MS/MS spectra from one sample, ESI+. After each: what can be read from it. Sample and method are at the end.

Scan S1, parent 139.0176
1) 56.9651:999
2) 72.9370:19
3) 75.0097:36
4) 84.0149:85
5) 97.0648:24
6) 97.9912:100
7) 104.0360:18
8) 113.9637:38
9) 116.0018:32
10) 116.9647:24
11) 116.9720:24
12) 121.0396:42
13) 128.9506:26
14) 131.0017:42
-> Likely calcium adduct ion: CaC4H7N2O+. (p = 0.92). RT 2.5 min.

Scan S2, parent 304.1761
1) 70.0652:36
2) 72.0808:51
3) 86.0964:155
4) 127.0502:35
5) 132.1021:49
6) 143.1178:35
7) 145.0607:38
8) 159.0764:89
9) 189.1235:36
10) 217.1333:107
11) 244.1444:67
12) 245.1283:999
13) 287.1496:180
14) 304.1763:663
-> [M+H]+ of C15H21N5O2; a weak lead is N=C(N)NCCCC1NC(=O)C(Cc2ccccc2)NC1=O or something close to it. Class: Carboxylic acids and derivatives. (p = 0.69). RT 2.5 min.
Ranked candidates for C15H21N5O2 [M+H]+: N=C(N)NCCCC1NC(=O)C(Cc2ccccc2)NC1=O (0.69) | none of these (0.31)
Peak assignments: 304.1763 = C15H22N5O2+ precursor | 287.1496 = C15H19N4O2+ (NH3 lost) | 245.1283 = C14H17N2O2+ (CH5N3 lost) | 244.1444 = C14H18N3O+ (CH4N2O lost) | 217.1333 = C13H17N2O+ (C2H5N3O lost) | 132.1021 = C6H14NO2+ | 86.0964 = C5H12N+ | 72.0808 = C4H10N+

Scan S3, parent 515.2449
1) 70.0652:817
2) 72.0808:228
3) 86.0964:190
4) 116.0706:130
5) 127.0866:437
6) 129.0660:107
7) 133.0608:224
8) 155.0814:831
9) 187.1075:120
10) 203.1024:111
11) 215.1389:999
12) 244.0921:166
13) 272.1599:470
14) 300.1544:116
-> Low-mass fragments fit 155.0814 C7H11N2O2+, 129.0660 C5H9N2O2+, 127.0866 C6H11N2O+, 116.0706 C5H10NO2+, 86.0964 C5H12N+, 72.0808 C4H10N+, 70.0652 C4H8N+. RT 2.5 min.

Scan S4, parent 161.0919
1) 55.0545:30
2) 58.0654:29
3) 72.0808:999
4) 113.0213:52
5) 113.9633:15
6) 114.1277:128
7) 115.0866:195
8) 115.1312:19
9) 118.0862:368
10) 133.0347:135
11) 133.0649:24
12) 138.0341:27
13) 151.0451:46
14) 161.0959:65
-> Likely N-carbamoyl-valine, CC(C)C(NC(N)=O)C(=O)O (C6H12N2O3, [M+H]+). Class: Carboxylic acids and derivatives. (p = 0.78). RT 2.5 min.
Ranked candidates for C6H12N2O3 [M+H]+: N-carbamoyl-valine, CC(C)C(NC(N)=O)C(=O)O (0.78) | none of these (0.22)
Peak assignments: 118.0862 = C5H12NO2+ (HNCO lost) | 115.0866 = C5H11N2O+ (CH2O2 lost) | 72.0808 = C4H10N+ valine immonium

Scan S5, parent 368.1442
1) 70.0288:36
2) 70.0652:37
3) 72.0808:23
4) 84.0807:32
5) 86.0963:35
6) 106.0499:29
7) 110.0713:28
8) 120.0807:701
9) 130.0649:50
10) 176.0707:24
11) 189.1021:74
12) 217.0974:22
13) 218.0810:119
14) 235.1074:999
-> [M+H]+ of C16H21N3O7; a weak lead is Asp-Phe-Ser, NC(CC(=O)O)C(=O)NC(Cc1ccccc1)C(=O)NC(CO)C(=O)O or something close to it. (p = 0.52). RT 2.5 min.
Ranked candidates for C16H21N3O7 [M+H]+: Asp-Phe-Ser, NC(CC(=O)O)C(=O)NC(Cc1ccccc1)C(=O)NC(CO)C(=O)O (0.24) | NC(CC(=O)NC(Cc1ccccc1)C(=O)NC(CO)C(=O)O)C(=O)O (in silico) (0.05) | none of these (0.71)
Peak assignments: 235.1074 = C12H15N2O3+ | 218.0810 = C12H12NO3+ | 189.1021 = C11H13N2O+ | 130.0649 = C9H8N+ | 120.0807 = C8H10N+

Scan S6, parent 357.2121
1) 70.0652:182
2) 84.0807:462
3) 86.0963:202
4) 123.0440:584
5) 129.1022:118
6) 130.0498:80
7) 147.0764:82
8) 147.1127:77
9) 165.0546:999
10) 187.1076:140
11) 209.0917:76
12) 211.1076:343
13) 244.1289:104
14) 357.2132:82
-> Best ion formula, uncertain: C16H29N4O5+. The call may need more than this one scan. (p = 0.66). RT 2.5 min.
Peak assignments: 357.2132 = C16H29N4O5+ precursor | 244.1289 = C10H18N3O4+ | 211.1076 = C10H15N2O3+ | 209.0917 = C10H13N2O3+ | 187.1076 = C8H15N2O3+ | 165.0546 = C9H9O3+ | 147.1127 = C6H15N2O2+ | 147.0764 = C5H11N2O3+ | 130.0498 = C5H8NO3+ | 129.1022 = C6H13N2O+ | 123.0440 = C7H7O2+ | 86.0963 = C5H12N+ | 84.0807 = C5H10N+ | 70.0652 = C4H8N+

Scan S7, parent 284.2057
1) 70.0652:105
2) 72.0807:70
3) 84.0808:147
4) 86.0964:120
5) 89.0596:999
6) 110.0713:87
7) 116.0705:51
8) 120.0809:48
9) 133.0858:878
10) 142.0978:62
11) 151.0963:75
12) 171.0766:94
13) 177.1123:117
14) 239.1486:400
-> [M+NH4]+ of C12H26O6; best candidate, uncertain: 3,6,9,12,15-Pentaoxaheptadecan-1-ol, CCOCCOCCOCCOCCOCCO. Class: Organooxygen compounds. (p = 0.51). RT 2.6 min.
Ranked candidates for C12H26O6 [M+NH4]+: 3,6,9,12,15-Pentaoxaheptadecan-1-ol, CCOCCOCCOCCOCCOCCO (0.51) | none of these (0.49)
Peak assignments: 239.1486 = C10H23O6+ (C2H7N lost) | 151.0963 = C6H15O4+ | 133.0858 = C6H13O3+ | 89.0596 = C4H9O2+

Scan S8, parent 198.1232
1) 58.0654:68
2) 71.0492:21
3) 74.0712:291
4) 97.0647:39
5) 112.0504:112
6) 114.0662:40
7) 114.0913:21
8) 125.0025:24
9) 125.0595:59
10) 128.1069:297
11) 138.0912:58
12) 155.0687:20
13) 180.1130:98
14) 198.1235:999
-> Best ion formula, uncertain: C9H16N3O2+. (p = 0.69). RT 2.6 min.
Peak assignments: 198.1235 = C9H16N3O2+ precursor | 180.1130 = C9H14N3O+ (H2O lost) | 138.0912 = C8H12NO+ (CH4N2O lost) | 128.1069 = C7H14NO+ (C2H2N2O lost) | 125.0595 = C7H9O2+ (C2H7N3 lost) | 114.0913 = C6H12NO+ (C3H4N2O lost) | 114.0662 = C4H8N3O+ (C5H8O lost) | 112.0504 = C4H6N3O+ (C5H10O lost) | 97.0647 = C6H9O+ | 71.0492 = C4H7O+ | 58.0654 = C3H8N+

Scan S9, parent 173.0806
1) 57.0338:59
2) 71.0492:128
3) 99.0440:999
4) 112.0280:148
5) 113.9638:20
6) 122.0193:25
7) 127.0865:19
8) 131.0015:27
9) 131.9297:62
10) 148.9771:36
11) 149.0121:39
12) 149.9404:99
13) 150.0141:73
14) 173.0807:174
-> Best ion formula, uncertain: C8H13O4+. The call may need more than this one scan. (p = 0.71). RT 2.6 min.
Ranked candidates for C8H14O5 [M+H-H2O]+: 2,3-dihydroxypropyl 5-oxopentanoate, O=CCCCC(=O)OCC(O)CO (0.14) | none of these (0.86)
Peak assignments: 173.0807 = C8H13O4+ precursor | 99.0440 = C5H7O2+ (C3H6O2 lost) | 71.0492 = C4H7O+ | 57.0338 = C3H5O+

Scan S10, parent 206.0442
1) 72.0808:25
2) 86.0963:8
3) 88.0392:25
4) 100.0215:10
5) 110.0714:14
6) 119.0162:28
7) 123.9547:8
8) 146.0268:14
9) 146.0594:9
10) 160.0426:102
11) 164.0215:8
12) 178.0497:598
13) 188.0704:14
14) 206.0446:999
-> Likely formula C10H7NO4 ([M+H]+, ion C10H8NO4+). Class: Quinolines and derivatives. A better scan would help confirm this. (p = 0.92). RT 2.6 min.
Ranked candidates for C10H7NO4 [M+H]+: xanthurenic acid, O=C(O)c1cc(O)c2cccc(O)c2n1 (0.30) | 6-hydroxykynurenic acid, O=C(O)c1cc(=O)c2cc(O)ccc2[nH]1 (0.07) | 5-hydroxy-1-oxo-2H-isoquinoline-3-carboxylic acid, O=C(O)c1cc2c(O)cccc2c(=O)[nH]1 (0.04) | none of these (0.59)
Peak assignments: 206.0446 = C10H8NO4+ precursor | 178.0497 = C9H8NO3+ (CO lost)

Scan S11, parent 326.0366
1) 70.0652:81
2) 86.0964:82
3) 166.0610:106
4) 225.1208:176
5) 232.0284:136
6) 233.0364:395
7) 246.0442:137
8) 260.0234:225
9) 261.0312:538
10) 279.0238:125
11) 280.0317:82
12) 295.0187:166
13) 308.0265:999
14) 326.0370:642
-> Likely Urothion, CSc1c(C(O)CO)sc2nc3nc(N)[nH]c(=O)c3nc12 (C11H11N5O3S2, [M+H]+). Class: Pteridines and derivatives. (p = 0.75). RT 2.6 min.
Ranked candidates for C11H11N5O3S2 [M+H]+: Urothion, CSc1c(C(O)CO)sc2nc3nc(N)[nH]c(=O)c3nc12 (0.75) | none of these (0.25)
Peak assignments: 326.0370 = C11H12N5O3S2+ precursor | 308.0265 = C11H10N5O2S2+ (H2O lost) | 295.0187 = C10H9N5O2S2+• | 280.0317 = C10H10N5OS2+ (CH2O2 lost) | 279.0238 = C10H9N5OS2+• | 261.0312 = C10H7N5O2S+• | 260.0234 = C10H6N5O2S+ (CH6OS lost) | 246.0442 = C10H8N5OS+ (CH4O2S lost) | 233.0364 = C9H7N5OS+• | 232.0284 = C9H6N5OS+ (C2H6O2S lost) | 166.0610 = C7H8N3O2+ | 70.0652 = C4H8N+

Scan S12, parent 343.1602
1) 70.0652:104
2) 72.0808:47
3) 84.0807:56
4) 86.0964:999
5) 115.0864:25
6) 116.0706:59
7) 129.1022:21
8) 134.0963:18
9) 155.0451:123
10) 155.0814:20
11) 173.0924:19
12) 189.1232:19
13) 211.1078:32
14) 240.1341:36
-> Best ion formula, uncertain: C14H23N4O6+. Another ion of the same compound would help confirm this. (p = 0.88). RT 2.6 min.
Peak assignments: 155.0451 = C6H7N2O3+ | 116.0706 = C5H10NO2+ | 86.0964 = C5H12N+ | 84.0807 = C5H10N+ | 72.0808 = C4H10N+ | 70.0652 = C4H8N+

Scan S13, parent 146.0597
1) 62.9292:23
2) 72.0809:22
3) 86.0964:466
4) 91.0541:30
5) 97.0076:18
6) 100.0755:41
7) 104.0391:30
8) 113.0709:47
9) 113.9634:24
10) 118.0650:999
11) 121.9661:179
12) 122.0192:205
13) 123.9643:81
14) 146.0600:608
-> The ion is C9H8NO+. A better scan would help confirm this. (p = 0.97). RT 2.6 min.
Peak assignments: 146.0600 = C9H8NO+ precursor | 118.0650 = C8H8N+ (CO lost)

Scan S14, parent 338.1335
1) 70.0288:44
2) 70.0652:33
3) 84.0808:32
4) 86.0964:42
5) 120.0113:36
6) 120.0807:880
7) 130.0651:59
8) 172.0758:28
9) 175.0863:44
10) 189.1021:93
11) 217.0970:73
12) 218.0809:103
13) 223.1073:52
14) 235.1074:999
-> Likely Asp-Phe-Gly, NC(CC(=O)O)C(=O)NC(Cc1ccccc1)C(=O)NCC(=O)O or a close isomer (C15H19N3O6, [M+H]+). Class: Polypeptides. (p = 0.74). RT 2.7 min.
Ranked candidates for C15H19N3O6 [M+H]+: Asp-Phe-Gly, NC(CC(=O)O)C(=O)NC(Cc1ccccc1)C(=O)NCC(=O)O (0.74) | none of these (0.26)
Peak assignments: 235.1074 = C12H15N2O3+ | 223.1073 = C11H15N2O3+ | 218.0809 = C12H12NO3+ | 217.0970 = C12H13N2O2+ | 189.1021 = C11H13N2O+ | 175.0863 = C10H11N2O+ | 130.0651 = C9H8N+ | 120.0807 = C8H10N+ | 86.0964 = C5H12N+ | 70.0288 = C3H4NO+

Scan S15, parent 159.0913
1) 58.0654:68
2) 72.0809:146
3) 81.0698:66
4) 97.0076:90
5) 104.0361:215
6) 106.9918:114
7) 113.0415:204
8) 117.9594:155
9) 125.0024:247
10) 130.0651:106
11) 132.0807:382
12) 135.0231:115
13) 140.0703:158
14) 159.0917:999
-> Best ion formula, uncertain: C10H11N2+. RT 2.7 min.

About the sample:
Organism: Ursus arctos
Acquired on: Q Exactive
Study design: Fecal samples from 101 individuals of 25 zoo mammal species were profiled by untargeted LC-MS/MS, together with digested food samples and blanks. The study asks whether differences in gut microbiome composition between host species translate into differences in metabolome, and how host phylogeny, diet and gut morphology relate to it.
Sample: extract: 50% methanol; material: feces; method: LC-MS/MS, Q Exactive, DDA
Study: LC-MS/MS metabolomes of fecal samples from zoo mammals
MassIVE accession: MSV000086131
